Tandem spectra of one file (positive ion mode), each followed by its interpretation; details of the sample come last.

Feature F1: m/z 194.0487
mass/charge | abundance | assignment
55.0182 | 22 | C3H3O+
73.0285 | 37 | C3H5O2+
100.0394 | 29 | C4H6NO2+ (loss of C2H6O2S)
101.0598 | 19 | C5H9O2+ (loss of CH3NO2S)
104.0165 | 34 | C3H6NOS+ (loss of C3H6O3)
105.0006 | 24 | C3H5O2S+ (loss of C3H7NO2)
110.0601 | 16 | C6H8NO+ (loss of H4O3S)
122.0271 | 41 | C3H8NO2S+ (loss of C3H4O2)
126.0550 | 13 | C6H8NO2+ (loss of H4O2S)
132.0115 | 39 | C4H6NO2S+ (loss of C2H6O2)
135.0442 | 28 | 
150.0220 | 17 | C4H8NO3S+ (loss of C2H4O)
152.0705 | 14 | 
153.0408 | 100 | 
158.0271 | 28 | C6H8NO2S+ (loss of 2 H2O)
176.0376 | 64 | C6H10NO3S+ (loss of H2O)
177.0545 | 21 | 
194.0484 | 83 | precursor
-> Ion formula probably C6H12NO4S+. Estimated probability 0.59. Eluted at 22 s.

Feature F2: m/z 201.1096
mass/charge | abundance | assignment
57.0702 | 3 | 
62.0603 | 5 | C2H8NO+
81.0336 | 5 | 
96.0444 | 3 | 
102.0914 | 13 | 
114.0550 | 4 | 
125.0235 | 3 | 
131.9744 | 5 | 
139.0727 | 100 | 
142.0499 | 8 | 
151.0727 | 87 | 
155.0965 | 5 | 
157.0575 | 4 | 
165.0911 | 9 | 
169.0833 | 9 | 
183.1007 | 15 | 
183.9926 | 3 | 
201.1080 | 8 | precursor
-> Ion C6H13N6O2+, likely [M+H]+ of C6H12N6O2; structure open. A better scan would help confirm this. Estimated probability 0.76. Eluted at 25 s.
Ranked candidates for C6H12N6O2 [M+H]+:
  COCNc1nc(N)nc(NCO)n1 (0.17)
  not listed (0.83)

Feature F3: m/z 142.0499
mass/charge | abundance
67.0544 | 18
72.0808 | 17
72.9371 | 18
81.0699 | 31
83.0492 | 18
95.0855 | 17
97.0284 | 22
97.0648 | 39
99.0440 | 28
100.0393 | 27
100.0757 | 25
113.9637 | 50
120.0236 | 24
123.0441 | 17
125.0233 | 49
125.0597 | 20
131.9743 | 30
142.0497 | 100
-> Ion formula C6H8NO3+; adduct and structure open. A better scan would help confirm this. Eluted at 32 s.

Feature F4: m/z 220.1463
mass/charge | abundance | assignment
57.0701 | 3 | C4H9+
69.0336 | 2 | 
80.0261 | 20 | C2H7ClN+
85.0647 | 6 | C5H9O+
90.0549 | 14 | 
111.0440 | 3 | 
116.0342 | 2 | 
120.0574 | 64 | C5H11ClN+
123.1168 | 6 | C9H15+ (loss of C2H8ClNO)
164.0836 | 4 | C7H15ClNO+ (loss of C4H8)
184.0968 | 3 | 
202.1073 | 5 | 
220.1462 | 100 | precursor
-> Ion C11H23ClNO+, likely [M+H]+ of C11H22ClNO; structure open. Class: Piperidines. Estimated probability 0.78. Eluted at 29 s.
Ranked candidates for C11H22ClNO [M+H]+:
  CC1(C)CC(O)CC(C)(C)N1CCCl (in silico) (0.18)
  not listed (0.82)

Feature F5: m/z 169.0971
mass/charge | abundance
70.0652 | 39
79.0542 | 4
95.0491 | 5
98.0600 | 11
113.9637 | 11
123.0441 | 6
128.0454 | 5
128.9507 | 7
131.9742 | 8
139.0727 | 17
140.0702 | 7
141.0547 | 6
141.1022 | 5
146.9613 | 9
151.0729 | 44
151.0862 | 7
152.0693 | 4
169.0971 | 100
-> Ion formula C8H13N2O2+; adduct and structure open. Eluted at 28 s.

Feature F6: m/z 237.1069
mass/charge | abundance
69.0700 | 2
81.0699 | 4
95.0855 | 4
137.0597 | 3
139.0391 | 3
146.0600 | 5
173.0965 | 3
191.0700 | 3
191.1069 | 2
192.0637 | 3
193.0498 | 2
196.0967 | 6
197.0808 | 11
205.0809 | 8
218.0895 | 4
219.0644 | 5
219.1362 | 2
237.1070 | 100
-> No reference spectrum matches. Formula: undetermined. Mass differences fit CH4O to 205.0809. By mass alone: 95.0855 C7H11+, 81.0699 C6H9+, 69.0700 C5H9+. Eluted at 27 s.

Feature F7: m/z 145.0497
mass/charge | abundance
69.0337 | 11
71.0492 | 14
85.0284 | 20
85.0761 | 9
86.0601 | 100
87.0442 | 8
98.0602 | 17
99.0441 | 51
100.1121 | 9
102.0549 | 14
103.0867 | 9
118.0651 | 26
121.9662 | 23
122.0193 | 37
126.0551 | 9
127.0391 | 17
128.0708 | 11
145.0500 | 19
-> Ion formula C6H9O4+; adduct and structure open. Much of the strong signal is not assigned to this ion. Eluted at 21 s.

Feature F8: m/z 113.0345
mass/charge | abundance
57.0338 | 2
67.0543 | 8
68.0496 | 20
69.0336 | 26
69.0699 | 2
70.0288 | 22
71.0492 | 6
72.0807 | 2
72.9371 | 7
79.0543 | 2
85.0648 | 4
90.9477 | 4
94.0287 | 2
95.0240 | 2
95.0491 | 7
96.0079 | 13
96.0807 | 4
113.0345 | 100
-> Ion formula C4H5N2O2+; adduct and structure open. Eluted at 32 s.

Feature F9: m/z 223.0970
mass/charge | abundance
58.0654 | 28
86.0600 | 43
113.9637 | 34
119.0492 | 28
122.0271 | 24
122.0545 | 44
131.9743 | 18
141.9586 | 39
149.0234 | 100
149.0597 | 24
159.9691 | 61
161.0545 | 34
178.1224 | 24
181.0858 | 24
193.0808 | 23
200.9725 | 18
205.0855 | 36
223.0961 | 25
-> Ion C12H15O4+, likely [M+H]+ of C12H14O4; structure open. Eluted at 24 s.

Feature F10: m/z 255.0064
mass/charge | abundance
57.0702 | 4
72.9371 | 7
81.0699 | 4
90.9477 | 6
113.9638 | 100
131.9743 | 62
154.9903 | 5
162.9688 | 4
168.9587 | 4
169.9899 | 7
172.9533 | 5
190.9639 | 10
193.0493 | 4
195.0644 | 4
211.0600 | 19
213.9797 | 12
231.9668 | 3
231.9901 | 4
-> Probably not a sample metabolite as such: iron adduct ion, FeC8H11N2O4+. Estimated probability 0.81. Eluted at 23 s.

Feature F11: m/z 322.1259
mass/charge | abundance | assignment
139.0727 | 15 | C6H12NaO2+
151.0727 | 34 | C7H12NaO2+
152.0777 | 2 | 
161.0575 | 1 | C8H10NaO2+
183.0989 | 15 | C8H16NaO3+
184.1029 | 2 | 
250.1054 | 2 | C11H17NNaO4+ (loss of C3H4O2)
262.1044 | 1 | 
272.0806 | 3 | 
274.9985 | 1 | 
281.0227 | 1 | 
290.0965 | 1 | 
304.1162 | 2 | C14H19NNaO5+ (loss of H2O)
322.1259 | 100 | precursor
-> Ion formula probably C14H21NNaO6+. Another ion of the same compound would help confirm this. Estimated probability 0.89. Eluted at 34 s.

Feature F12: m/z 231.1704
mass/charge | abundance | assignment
69.0700 | 5 | C5H9+
72.0809 | 6 | C4H10N+
85.0284 | 4 | C4H5O2+
86.0964 | 100 | C5H12N+
151.0727 | 24 | 
163.0730 | 5 | 
181.0831 | 7 | 
185.0926 | 3 | 
186.1127 | 5 | C9H16NO3+ (loss of C2H7N)
195.0990 | 3 | 
204.1018 | 4 | 
231.1713 | 7 | precursor
-> Ion C11H23N2O3+, likely [M+H]+ of C11H22N2O3; structure open. Class: Carboxylic acids and derivatives. Estimated probability 0.98. Eluted at 36 s.
Ranked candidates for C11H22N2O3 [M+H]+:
  H-Ile-Val-OH, CCC(C)C(N)C(=O)NC(C(=O)O)C(C)C (0.06)
  Leucylvaline, CC(C)CC(N)C(=O)NC(C(=O)O)C(C)C (0.04)
  not listed (0.90)

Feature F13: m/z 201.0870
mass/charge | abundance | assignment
57.0702 | 8 | C4H9+
93.0699 | 7 | C7H9+
102.0913 | 8 | C5H12NO+ (loss of C3HNO3)
119.0856 | 6 | 
127.0865 | 7 | C6H11N2O+ (loss of C2H2O3)
131.9743 | 10 | 
137.0962 | 7 | 
139.0731 | 22 | 
139.0867 | 23 | C7H11N2O+ (loss of CH2O3)
140.0705 | 22 | C7H10NO2+ (loss of CH3NO2)
151.0727 | 9 | 
155.0816 | 100 | C7H11N2O2+ (loss of CH2O2)
157.0575 | 14 | 
157.0969 | 7 | C7H13N2O2+ (loss of CO2)
165.0911 | 20 | 
183.0766 | 78 | C8H11N2O3+ (loss of H2O)
183.1028 | 10 | 
201.0880 | 8 | precursor
-> Ion C8H13N2O4+, likely [M+H]+ of C8H12N2O4; structure open. Estimated probability 0.76. Eluted at 34 s.

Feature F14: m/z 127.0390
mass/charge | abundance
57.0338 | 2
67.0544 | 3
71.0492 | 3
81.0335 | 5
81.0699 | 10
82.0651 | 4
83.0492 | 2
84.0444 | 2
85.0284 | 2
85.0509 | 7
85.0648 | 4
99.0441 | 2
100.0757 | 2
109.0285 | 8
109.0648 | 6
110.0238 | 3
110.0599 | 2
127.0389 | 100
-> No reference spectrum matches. Formula: undetermined. Mass differences fit H2O to 109.0285, CO to 99.0441, C2H2O to 85.0284, CH2O2 to 81.0335. By mass alone: 109.0285 C6H5O2+, 99.0441 C5H7O2+, 85.0284 C4H5O2+, 83.0492 C5H7O+, 81.0335 C5H5O+, 71.0492 C4H7O+, 67.0544 C5H7+, 57.0338 C3H5O+. Eluted at 34 s.

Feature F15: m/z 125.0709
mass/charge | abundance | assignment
55.0546 | 4 | C4H7+ (loss of C2H2N2O)
67.0543 | 4 | C5H7+ (loss of CH2N2O)
69.0336 | 2 | C4H5O+ (loss of C2H4N2)
69.0700 | 2 | C5H9+ (loss of CN2O)
70.0652 | 3 | C4H8N+ (loss of C2HNO)
79.0179 | 3 | C5H3O+ (loss of CH6N2)
79.0542 | 7 | 
81.0699 | 5 | 
82.0525 | 11 | 
83.0491 | 4 | C5H7O+ (loss of CH2N2)
84.9597 | 6 | 
97.0284 | 4 | 
97.0650 | 3 | 
97.0760 | 6 | C5H9N2+ (loss of CO)
107.0604 | 6 | C6H7N2+ (loss of H2O)
107.0855 | 3 | 
108.0685 | 2 | C6H8N2+•
125.0709 | 100 | precursor
-> Ion C6H9N2O+, likely [M+H]+ of C6H8N2O; structure open. Estimated probability 0.80. Eluted at 32 s.

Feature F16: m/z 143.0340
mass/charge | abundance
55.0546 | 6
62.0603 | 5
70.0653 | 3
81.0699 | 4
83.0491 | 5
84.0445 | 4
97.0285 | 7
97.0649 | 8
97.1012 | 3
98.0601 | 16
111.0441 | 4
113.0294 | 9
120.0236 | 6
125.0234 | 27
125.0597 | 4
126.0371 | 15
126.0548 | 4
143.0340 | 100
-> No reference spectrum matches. Formula: undetermined. Mass differences fit H2O to 125.0234, CH2O2 to 97.0285. By mass alone: 125.0234 C6H5O3+, 111.0441 C6H7O2+, 97.0285 C5H5O2+, 83.0491 C5H7O+, 55.0546 C4H7+. Eluted at 25 s.

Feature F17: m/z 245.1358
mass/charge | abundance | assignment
151.0727 | 100 | 
163.0726 | 9 | C6H7N6+ (loss of C2H10O3)
165.0883 | 25 | C6H9N6+ (loss of C2H8O3)
181.0833 | 8 | C6H9N6O+ (loss of C2H8O2)
183.0990 | 5 | C6H11N6O+ (loss of C2H6O2)
195.0989 | 23 | C7H11N6O+ (loss of CH6O2)
213.1094 | 13 | C7H13N6O2+ (loss of CH4O)
227.1246 | 3 | 
-> Ion formula probably C8H17N6O3+. A better scan would help confirm this. Estimated probability 0.69. Eluted at 34 s.
Ranked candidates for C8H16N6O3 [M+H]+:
  COCNc1nc(NCO)nc(NCOC)n1 (0.25)
  COCN(COC)c1nc(N)nc(NCO)n1 (0.11)
  not listed (0.64)

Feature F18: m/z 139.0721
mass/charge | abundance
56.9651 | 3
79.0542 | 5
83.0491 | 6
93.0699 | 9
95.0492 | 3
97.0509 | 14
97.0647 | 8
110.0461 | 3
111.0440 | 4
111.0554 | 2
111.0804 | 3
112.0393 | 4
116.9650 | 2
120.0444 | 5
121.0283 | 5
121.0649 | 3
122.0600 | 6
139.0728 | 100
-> Ion formula probably C4H7N6+. A better scan would help confirm this. Eluted at 29 s.

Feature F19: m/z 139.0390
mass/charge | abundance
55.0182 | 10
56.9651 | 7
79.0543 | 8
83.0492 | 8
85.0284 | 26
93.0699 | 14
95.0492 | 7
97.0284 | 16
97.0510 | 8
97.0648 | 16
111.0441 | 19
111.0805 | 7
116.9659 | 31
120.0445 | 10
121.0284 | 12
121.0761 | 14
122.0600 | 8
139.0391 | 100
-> Ion formula C7H7O3+; adduct and structure open. A better scan would help confirm this. Eluted at 36 s.

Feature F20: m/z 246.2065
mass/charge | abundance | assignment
62.0603 | 7 | C2H8NO+
73.0285 | 6 | C3H5O2+
81.0335 | 2 | C5H5O+
81.0699 | 2 | C6H9+
86.0964 | 6 | C5H12N+
102.0914 | 29 | C5H12NO+
106.0863 | 8 | C4H12NO2+
109.0285 | 3 | 
113.0346 | 3 | 
114.0381 | 2 | 
123.1169 | 3 | C9H15+
126.0550 | 5 | 
127.0391 | 4 | 
146.1176 | 14 | C7H16NO2+
151.0728 | 5 | 
168.0654 | 3 | 
203.0914 | 3 | 
246.2065 | 100 | precursor
-> Ion formula probably C13H28NO3+. Estimated probability 0.81. Eluted at 23 s.
Ranked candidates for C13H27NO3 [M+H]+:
  CC1(C)CC(O)CC(C)(C)N1CCOCCO (in silico) (0.07)
  CC(C)(O)CON1C(C)(C)CC(O)CC1(C)C (0.04)
  not listed (0.89)

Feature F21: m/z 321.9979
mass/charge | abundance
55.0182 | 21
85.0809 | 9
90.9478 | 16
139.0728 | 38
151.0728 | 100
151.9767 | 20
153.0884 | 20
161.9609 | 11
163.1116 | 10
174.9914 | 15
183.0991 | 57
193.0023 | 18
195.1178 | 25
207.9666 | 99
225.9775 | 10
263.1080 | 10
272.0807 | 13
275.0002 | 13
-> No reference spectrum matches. Formula: undetermined. By mass alone: 55.0182 C3H3O+. Eluted at 22 s.

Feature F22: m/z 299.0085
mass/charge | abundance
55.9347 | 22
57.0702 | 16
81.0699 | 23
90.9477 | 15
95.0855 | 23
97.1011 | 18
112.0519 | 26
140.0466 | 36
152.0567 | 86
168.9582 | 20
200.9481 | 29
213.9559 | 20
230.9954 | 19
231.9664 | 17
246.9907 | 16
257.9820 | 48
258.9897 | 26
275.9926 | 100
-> Probably not a sample metabolite as such: iron adduct ion, FeC10H13NO6+. Estimated probability 0.76. Eluted at 29 s.

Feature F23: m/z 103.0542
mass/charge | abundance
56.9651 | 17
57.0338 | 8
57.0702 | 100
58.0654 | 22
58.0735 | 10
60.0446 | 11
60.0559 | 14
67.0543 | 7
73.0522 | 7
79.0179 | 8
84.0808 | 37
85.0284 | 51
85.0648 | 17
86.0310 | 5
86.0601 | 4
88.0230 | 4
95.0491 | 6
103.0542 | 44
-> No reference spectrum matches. Formula: undetermined. Eluted at 30 s.

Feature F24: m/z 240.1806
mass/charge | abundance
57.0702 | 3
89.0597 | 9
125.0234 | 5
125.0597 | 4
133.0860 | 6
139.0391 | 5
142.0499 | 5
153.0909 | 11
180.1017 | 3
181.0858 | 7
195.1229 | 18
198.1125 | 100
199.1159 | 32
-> Ion formula probably C10H26NO5+. A better scan would help confirm this. Much of the strong signal is not assigned to this ion. Eluted at 28 s.

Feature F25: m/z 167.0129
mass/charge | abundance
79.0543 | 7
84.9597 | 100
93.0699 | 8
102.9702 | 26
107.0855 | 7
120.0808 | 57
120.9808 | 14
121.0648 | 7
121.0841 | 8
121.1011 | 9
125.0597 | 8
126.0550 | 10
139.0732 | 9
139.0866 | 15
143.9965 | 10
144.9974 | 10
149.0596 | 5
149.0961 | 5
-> Probably not a sample metabolite as such: calcium adduct ion, CaC5H7N2O2+. A better scan would help confirm this. Estimated probability 0.84. Eluted at 35 s.

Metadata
Organism: Alternaria
Acquired on: Q Exactive
Study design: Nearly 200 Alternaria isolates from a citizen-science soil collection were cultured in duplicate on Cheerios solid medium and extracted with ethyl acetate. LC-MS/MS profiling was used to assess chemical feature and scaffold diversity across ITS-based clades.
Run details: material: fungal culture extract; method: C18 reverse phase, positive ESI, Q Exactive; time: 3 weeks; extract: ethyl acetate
Title: Chemical and Genetic Fungal Diversity
